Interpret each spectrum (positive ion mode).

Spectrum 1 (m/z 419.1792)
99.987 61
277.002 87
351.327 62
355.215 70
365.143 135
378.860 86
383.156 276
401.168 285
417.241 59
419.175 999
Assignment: Mass differences fit H2O to 401.168, 2 H2O to 383.156. Tentative formulas, best first: C25H27N2O2S+ 0.11. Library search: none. Elutes at 6.2 min.

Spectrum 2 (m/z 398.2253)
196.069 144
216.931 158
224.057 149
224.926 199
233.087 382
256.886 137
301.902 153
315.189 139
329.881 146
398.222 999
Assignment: Formula: undetermined. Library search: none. Elutes at 6.2 min.

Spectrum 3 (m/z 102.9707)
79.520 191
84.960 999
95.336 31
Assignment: Likely inorganic or metal-containing ion. This scan alone may not settle the call. Elutes at 6.4 min.

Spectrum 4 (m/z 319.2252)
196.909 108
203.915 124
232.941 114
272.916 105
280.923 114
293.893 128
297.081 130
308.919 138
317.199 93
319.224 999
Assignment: Best ion formula, uncertain: C18H32NaO3+. This ion alone may not settle the call. Elutes at 6.4 min.

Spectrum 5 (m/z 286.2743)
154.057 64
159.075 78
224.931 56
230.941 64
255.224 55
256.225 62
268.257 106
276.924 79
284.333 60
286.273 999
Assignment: Best ion formula, uncertain: C17H36NO2+. This scan alone may not settle the call. Elutes at 6.4 min.

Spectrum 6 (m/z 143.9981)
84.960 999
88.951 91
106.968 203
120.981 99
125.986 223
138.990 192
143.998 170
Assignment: Likely inorganic or metal-containing ion. Elutes at 6.4 min.

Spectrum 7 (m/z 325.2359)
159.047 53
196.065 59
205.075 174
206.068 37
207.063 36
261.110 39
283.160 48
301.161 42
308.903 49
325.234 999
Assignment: Ion formula C17H34NaO4+; adduct and structure open. This ion alone may not settle the call. Elutes at 6.5 min.

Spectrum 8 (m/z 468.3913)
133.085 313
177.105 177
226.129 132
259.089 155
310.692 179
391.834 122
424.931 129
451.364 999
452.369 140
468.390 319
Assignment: Ion formula C24H54NO7+; adduct and structure open. This scan alone may not settle the call. Elutes at 6.7 min.

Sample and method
Source: Homo sapiens
Instrument: maXis
Study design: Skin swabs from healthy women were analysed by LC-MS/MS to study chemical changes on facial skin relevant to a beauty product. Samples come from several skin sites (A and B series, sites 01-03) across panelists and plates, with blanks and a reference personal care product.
Method: C18 reverse phase, ESI positive, maXis
Extract: ethanol-water 1:1
Clinical group: healthy
Material: facial skin swab
Data set: Shiseido skin samples
Tags: skin, beauty products
